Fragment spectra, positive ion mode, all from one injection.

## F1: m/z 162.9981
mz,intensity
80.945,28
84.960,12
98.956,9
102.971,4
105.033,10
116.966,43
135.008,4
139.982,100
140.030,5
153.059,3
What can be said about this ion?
Likely inorganic or metal-containing ion. RT 99 s.

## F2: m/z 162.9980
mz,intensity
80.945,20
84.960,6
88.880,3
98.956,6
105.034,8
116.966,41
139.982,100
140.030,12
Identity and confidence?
Likely inorganic or metal-containing ion. RT 160 s.

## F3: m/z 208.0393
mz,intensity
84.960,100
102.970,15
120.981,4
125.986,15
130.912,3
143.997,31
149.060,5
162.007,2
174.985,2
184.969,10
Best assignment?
Probably not a sample metabolite as such: calcium adduct ion, CaC7H10N3O2+. RT 166 s.

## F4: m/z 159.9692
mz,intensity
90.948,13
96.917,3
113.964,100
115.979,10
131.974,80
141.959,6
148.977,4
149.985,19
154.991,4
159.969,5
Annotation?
Likely inorganic or metal-containing ion. RT 170 s.

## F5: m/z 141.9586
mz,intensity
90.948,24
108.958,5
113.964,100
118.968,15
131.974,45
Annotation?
Likely inorganic or metal-containing ion. RT 179 s.

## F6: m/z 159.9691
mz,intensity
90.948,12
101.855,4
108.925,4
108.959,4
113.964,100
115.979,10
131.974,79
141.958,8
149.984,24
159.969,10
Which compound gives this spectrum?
Likely inorganic or metal-containing ion. RT 190 s.

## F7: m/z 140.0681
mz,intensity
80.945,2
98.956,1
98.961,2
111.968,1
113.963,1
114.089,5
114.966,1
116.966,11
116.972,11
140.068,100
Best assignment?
Likely inorganic or metal-containing ion. RT 203 s.

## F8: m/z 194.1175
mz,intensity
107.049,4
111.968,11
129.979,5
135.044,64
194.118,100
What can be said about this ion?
[M]+ of C11H16NO2; a weak lead is (4-carboxyphenyl)methyl-trimethylazanium, C[N+](C)(C)Cc1ccc(C(=O)O)cc1 or something close to it. RT 217 s.
Candidates for C11H16NO2 [M]+, with the chance of each: (4-carboxyphenyl)methyl-trimethylazanium, C[N+](C)(C)Cc1ccc(C(=O)O)cc1, p=0.34 | (3-carboxyphenyl)methyl-trimethylazanium, C[N+](C)(C)Cc1cccc(C(=O)O)c1, p=0.06 | none of these, p=0.60
Peak assignments: 107.049 = C7H7O+ (loss of C4H9NO) | 135.044 = C8H7O2+ (loss of C3H9N) | 194.118 = C11H16NO2+ (precursor)

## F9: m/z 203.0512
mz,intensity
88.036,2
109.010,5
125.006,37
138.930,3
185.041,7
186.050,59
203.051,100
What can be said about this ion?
Losses from the precursor: H2O to 185.041. Ranked ion formulas (unconfirmed): C12H11OS+ 0.76. If right, neutral C12H10OS, [M+H]+. Assuming C12H11OS+: assigned ions: 125.006 C6H5OS+, 109.010 C6H5S+. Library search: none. RT 234 s.

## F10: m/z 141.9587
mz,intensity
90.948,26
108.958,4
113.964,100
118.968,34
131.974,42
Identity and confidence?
Likely inorganic or metal-containing ion. RT 243 s.

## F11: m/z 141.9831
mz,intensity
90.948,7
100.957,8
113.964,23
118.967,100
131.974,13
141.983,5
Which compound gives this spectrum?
Likely inorganic or metal-containing ion. RT 389 s.

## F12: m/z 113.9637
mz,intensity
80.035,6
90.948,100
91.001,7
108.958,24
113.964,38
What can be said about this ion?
Likely inorganic or metal-containing ion. RT 410 s.

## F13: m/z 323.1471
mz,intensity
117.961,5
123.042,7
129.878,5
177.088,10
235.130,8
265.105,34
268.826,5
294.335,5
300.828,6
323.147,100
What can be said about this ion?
Ion formula probably C15H24NaO6+. This scan alone may not settle the call. RT 430 s.
Peak assignments: 123.042 = C5H8NaO2+ | 177.088 = C9H14NaO2+ (loss of C6H10O4) | 235.130 = C12H20NaO3+ (loss of C3H4O3) | 265.105 = C12H18NaO5+ (loss of C3H6O) | 323.147 = C15H24NaO6+ (precursor)

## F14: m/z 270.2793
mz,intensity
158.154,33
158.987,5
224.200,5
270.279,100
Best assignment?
C17H36NO+; most likely C17H35NO as [M+H]+. No structure assigned. RT 435 s.
Peak assignments: 158.154 = C9H20NO+ (loss of C8H16) | 270.279 = C17H36NO+ (precursor)

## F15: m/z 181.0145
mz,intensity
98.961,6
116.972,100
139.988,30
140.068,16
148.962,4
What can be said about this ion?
Likely inorganic or metal-containing ion. RT 458 s.

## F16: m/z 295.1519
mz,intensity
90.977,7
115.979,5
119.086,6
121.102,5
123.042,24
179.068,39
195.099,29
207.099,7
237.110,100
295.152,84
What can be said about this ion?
C14H24NaO5+; most likely C14H24O5 as [M+Na]+. No structure assigned. RT 505 s.
Candidates for C14H24O5 [M+Na]+, with the chance of each: CC(CC1COC(C)(C)O1)C1OC(C)(C)OC1C=O, p=0.10 | CC=CC1OC(C)(C)OC1C(O)C1COC(C)(C)O1, p=0.05 | none of these, p=0.85
Peak assignments: 119.086 = C9H11+ (loss of C5H13NaO5) | 121.102 = C9H13+ (loss of C5H11NaO5) | 123.042 = C5H8NaO2+ (loss of C9H16O3) | 179.068 = C8H12NaO3+ (loss of C6H12O2) | 195.099 = C9H16NaO3+ (loss of C5H8O2) | 207.099 = C10H16NaO3+ (loss of C4H8O2) | 237.110 = C11H18NaO4+ (loss of C3H6O) | 295.152 = C14H24NaO5+ (precursor)

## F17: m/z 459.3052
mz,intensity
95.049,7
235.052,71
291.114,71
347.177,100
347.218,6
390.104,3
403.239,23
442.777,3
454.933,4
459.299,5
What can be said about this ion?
C28H44O3P+; most likely C28H43O3P as [M+H]+. No structure assigned. Class: Benzene and substituted derivatives. RT 550 s.
Candidates for C28H43O3P [M+H]+, with the chance of each: bis(2,4-ditert-butylphenyl) hydrogen phosphite, CC(C)(C)c1ccc(OP(O)Oc2ccc(C(C)(C)C)cc2C(C)(C)C)c(C(C)(C)C)c1, p=0.49 | bis(3,5-ditert-butylphenyl) hydrogen phosphite, CC(C)(C)c1cc(OP(O)Oc2cc(C(C)(C)C)cc(C(C)(C)C)c2)cc(C(C)(C)C)c1, p=0.03 | bis(3,4-ditert-butylphenyl) hydrogen phosphite, CC(C)(C)c1ccc(OP(O)Oc2ccc(C(C)(C)C)c(C(C)(C)C)c2)cc1C(C)(C)C, p=0.03 | none of these, p=0.45
Peak assignments: 235.052 = C12H12O3P+ | 291.114 = C16H20O3P+ (loss of C12H24) | 347.177 = C20H28O3P+ (loss of C8H16) | 403.239 = C24H36O3P+ (loss of C4H8) | 459.299 = C28H44O3P+ (precursor)

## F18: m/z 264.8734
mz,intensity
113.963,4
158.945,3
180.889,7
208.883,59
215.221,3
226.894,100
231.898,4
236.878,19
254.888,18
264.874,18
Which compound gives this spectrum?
Likely inorganic or metal-containing ion. RT 591 s.

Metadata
Source given for the study: Homo sapiens
Acquired on: Q Exactive
This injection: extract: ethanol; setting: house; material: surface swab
Dataset: Homechem LCMS data
